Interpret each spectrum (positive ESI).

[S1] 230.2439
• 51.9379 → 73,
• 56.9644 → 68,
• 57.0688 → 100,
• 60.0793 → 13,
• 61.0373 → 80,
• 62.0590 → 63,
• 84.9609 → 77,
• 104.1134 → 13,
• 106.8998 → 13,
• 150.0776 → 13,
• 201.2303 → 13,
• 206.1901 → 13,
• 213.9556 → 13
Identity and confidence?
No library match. No confident formula. Fragments with one fitting formula: 60.0793 C3H10N+. RT = 28.4 min CE 20.

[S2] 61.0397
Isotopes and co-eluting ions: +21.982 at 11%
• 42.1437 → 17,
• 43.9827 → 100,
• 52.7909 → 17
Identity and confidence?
Best ion formula, uncertain: CH5N2O+. A better scan would help confirm this. Much of the strong signal is not assigned to this ion. RT = 28.5 min CE 20.

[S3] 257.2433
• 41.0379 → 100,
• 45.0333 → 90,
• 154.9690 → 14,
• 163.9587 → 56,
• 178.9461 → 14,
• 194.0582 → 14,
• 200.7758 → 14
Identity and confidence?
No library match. No confident formula. Fragments with one fitting formula: 45.0333 C2H5O+, 41.0379 C3H5+. The spectrum may be mixed. RT = 28.7 min CE 20.

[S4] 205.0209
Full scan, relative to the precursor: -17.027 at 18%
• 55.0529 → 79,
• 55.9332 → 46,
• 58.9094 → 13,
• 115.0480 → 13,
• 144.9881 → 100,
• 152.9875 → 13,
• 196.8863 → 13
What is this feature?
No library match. No confident formula. RT = 28.8 min CE 20.

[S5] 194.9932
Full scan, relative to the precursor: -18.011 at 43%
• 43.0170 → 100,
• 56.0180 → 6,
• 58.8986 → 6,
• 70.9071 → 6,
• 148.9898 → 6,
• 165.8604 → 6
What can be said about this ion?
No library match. Candidate ion formulas, none certain: C5H7O6S+ (score 0.29, explains 55%); C8H4ClN2O2+ (score 0.08, explains 55%). Fragments with one fitting formula: 43.0170 C2H3O+. RT = 29.2 min CE 20.

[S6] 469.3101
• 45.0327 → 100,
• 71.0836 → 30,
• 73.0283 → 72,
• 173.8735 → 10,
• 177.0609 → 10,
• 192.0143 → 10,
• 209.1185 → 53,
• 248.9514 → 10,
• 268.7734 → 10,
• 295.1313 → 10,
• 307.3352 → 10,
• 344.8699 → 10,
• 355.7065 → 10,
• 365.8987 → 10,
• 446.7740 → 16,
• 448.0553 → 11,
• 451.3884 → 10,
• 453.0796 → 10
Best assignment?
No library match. Candidate ion formulas, none certain: C26H45O7+ (score 0.14, explains 45%). Fragments with one fitting formula: 73.0283 C3H5O2+, 71.0836 C5H11+, 45.0327 C2H5O+. RT = 29.4 min CE 20.

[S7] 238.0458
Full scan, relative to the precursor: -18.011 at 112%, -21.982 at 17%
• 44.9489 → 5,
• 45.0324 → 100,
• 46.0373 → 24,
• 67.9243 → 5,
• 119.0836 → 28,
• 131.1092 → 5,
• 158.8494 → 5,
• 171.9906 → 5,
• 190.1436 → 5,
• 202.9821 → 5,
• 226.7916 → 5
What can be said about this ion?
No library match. Candidate ion formulas, none certain: C10H12N3S2+ (score 0.15, explains 39%); C9H13KNO4+ (score 0.08, explains 45%). Fragments with one fitting formula: 45.0324 C2H5O+. RT = 29.7 min CE 20.

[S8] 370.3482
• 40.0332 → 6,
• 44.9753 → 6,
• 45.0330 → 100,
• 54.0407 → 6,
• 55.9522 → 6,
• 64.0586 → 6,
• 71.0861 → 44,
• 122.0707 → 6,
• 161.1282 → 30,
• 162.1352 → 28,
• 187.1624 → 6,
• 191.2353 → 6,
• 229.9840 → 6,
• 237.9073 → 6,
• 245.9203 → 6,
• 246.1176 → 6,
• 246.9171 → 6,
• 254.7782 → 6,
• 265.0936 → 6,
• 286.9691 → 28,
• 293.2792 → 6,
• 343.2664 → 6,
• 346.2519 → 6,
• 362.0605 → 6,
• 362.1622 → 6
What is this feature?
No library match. No confident formula. Fragments with one fitting formula: 71.0861 C5H11+, 45.0330 C2H5O+. RT = 29.7 min CE 20.

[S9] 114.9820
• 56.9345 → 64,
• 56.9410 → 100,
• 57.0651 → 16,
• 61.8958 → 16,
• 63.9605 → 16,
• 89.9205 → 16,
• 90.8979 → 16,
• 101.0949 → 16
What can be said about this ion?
Likely inorganic or metal-containing ion. Confidence 0.65. RT = 30.0 min CE 20.

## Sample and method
Organism or sample type: Homo sapiens
Mass spectrometer: Bruker TIMS tof MS
Run details: material: urine; extract: untreated raw urine; sample source: Urine; chromatography: Reversed phase; Bruker Intensity Solo 1.8 C18-2 (2.1 × 100 mm 1.8 μm 90 Å); factor: Metabolite peak Area
Study: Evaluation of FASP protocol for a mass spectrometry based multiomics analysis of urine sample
